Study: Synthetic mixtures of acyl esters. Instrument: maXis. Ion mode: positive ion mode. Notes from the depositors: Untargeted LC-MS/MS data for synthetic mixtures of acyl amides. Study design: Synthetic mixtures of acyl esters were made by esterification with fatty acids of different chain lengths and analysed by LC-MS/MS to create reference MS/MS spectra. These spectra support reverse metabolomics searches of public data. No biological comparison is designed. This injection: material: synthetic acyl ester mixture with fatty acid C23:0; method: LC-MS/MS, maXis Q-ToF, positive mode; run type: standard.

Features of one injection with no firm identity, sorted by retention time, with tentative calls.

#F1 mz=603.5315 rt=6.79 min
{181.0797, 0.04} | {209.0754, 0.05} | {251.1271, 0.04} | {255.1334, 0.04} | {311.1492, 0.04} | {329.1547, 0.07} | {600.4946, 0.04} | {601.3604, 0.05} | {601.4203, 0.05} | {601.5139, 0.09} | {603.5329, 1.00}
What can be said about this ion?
Likely inorganic or metal-containing ion. A better scan would help confirm this. (p = 0.78)

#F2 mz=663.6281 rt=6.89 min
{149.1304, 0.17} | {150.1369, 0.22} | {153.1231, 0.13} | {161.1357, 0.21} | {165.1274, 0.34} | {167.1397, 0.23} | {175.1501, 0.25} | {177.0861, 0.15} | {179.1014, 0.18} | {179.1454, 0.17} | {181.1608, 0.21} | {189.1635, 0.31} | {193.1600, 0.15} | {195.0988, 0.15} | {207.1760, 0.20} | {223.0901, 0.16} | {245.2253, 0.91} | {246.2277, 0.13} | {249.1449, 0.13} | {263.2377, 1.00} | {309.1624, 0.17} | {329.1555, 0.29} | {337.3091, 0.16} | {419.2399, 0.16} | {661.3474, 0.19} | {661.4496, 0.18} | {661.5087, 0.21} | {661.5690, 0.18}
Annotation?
Ion formula probably C43H83O4+.

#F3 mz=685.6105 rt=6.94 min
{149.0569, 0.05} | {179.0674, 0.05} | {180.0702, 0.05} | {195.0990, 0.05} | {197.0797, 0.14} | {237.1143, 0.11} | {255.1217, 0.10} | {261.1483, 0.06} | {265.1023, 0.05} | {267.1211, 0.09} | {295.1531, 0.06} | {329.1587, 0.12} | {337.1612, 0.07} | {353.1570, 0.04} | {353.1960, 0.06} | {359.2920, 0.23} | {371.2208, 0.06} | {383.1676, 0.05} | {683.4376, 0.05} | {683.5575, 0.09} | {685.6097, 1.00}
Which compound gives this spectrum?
Ion formula probably C43H82NaO4+. This ion alone may not settle the call.

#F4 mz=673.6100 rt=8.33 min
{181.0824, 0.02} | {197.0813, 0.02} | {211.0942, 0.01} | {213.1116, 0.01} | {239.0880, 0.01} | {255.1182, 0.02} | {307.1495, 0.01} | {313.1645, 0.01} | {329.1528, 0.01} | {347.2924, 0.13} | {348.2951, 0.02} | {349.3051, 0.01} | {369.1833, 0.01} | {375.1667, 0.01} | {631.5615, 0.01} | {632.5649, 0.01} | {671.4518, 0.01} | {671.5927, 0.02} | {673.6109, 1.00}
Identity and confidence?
[M+Na]+ of C42H82O4; a weak lead is 2-docosanoyloxyicosanoic acid, CCCCCCCCCCCCCCCCCCCCCC(=O)OC(CCCCCCCCCCCCCCCCCC)C(=O)O or something close to it. Class: Fatty Acyls. This ion alone may not settle the call. (p = 0.51).
Annotated peaks: m/z 211.0942 C9H16NaO4+ | m/z 631.5615 C39H76NaO4+ | m/z 673.6109 C42H82NaO4+ (precursor)

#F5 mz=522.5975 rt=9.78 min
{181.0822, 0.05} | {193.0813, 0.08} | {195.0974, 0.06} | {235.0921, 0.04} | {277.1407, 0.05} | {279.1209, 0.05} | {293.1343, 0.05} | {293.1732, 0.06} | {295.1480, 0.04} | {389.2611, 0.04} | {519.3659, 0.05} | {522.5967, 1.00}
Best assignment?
Ion formula probably C36H76N+.

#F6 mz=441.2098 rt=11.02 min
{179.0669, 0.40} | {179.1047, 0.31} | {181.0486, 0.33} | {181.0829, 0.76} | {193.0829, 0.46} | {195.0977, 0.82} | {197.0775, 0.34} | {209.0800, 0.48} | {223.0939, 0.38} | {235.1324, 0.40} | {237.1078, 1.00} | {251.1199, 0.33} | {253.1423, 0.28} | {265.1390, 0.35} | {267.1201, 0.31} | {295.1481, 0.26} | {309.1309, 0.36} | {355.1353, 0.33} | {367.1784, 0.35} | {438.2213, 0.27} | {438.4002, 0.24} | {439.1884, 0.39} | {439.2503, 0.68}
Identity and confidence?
Unassigned.
